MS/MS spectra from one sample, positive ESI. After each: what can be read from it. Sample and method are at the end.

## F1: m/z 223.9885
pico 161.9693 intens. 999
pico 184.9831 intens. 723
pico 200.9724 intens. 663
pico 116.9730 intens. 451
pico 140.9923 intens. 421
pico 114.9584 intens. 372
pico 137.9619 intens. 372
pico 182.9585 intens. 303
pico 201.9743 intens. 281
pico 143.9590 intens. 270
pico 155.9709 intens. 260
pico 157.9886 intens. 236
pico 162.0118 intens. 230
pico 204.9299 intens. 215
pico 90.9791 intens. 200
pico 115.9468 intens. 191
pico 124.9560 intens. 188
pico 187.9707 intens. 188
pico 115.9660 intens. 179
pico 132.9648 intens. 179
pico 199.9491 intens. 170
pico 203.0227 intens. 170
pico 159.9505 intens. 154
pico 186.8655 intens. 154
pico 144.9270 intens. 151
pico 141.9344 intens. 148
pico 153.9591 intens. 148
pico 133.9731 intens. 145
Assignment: Reads as inorganic or metal-containing ion. tR 597 s.

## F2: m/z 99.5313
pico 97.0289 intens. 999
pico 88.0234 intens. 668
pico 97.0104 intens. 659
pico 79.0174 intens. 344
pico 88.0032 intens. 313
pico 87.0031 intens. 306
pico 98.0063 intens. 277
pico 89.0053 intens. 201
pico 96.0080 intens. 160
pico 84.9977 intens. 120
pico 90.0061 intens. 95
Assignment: Unassigned. tR 599 s.

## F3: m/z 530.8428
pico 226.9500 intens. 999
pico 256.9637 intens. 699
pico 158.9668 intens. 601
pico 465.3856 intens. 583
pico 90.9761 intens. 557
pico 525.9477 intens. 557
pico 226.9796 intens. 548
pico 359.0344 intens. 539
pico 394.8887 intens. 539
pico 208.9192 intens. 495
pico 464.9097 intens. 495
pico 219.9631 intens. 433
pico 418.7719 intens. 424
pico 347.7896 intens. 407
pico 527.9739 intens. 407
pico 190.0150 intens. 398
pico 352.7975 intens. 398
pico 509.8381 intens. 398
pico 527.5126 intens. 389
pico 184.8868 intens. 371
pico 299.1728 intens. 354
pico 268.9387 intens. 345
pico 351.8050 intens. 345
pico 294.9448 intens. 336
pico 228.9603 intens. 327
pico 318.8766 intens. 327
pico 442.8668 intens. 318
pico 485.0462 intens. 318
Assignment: Reads as inorganic or metal-containing ion. tR 595 s.

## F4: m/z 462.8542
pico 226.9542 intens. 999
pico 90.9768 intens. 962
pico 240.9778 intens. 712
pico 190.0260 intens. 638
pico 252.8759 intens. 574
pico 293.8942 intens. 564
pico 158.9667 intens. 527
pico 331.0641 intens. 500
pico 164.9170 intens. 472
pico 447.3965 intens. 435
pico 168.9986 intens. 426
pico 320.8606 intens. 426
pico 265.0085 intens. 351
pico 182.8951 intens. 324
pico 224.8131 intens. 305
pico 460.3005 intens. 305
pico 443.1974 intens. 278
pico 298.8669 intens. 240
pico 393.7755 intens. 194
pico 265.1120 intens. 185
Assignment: Reads as inorganic or metal-containing ion. tR 593 s.

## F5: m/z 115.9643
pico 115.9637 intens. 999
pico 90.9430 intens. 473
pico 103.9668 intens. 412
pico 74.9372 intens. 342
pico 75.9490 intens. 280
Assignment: Reads as inorganic or metal-containing ion. tR 599 s.

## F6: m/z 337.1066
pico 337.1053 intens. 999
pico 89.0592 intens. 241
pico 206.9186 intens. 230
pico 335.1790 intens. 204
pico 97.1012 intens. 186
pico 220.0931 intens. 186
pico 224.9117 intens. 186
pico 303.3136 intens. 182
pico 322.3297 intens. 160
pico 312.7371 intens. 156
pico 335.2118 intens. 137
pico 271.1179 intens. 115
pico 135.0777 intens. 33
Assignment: By mass alone: 97.1012 C7H13+, 89.0592 C4H9O2+. Often a marker: 89.0592 (polyethylene glycol unit); isomers are possible. tR 541 s.

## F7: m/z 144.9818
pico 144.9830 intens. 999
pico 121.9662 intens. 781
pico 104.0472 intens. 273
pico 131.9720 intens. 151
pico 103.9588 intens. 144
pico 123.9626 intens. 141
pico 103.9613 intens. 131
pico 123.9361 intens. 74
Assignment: Reads as inorganic or metal-containing ion. tR 573 s.

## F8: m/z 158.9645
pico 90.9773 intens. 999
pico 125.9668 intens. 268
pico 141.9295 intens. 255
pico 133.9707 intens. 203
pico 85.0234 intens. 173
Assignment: Reads as inorganic or metal-containing ion. tR 583 s.

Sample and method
Organism or sample type: Homo sapiens
Mass spectrometer: maXis
Clinical group: healthy
Material: skin swab
Extract: ethanol-water (1:1)
Method: C18 reverse phase, ESI positive, maXis
Project: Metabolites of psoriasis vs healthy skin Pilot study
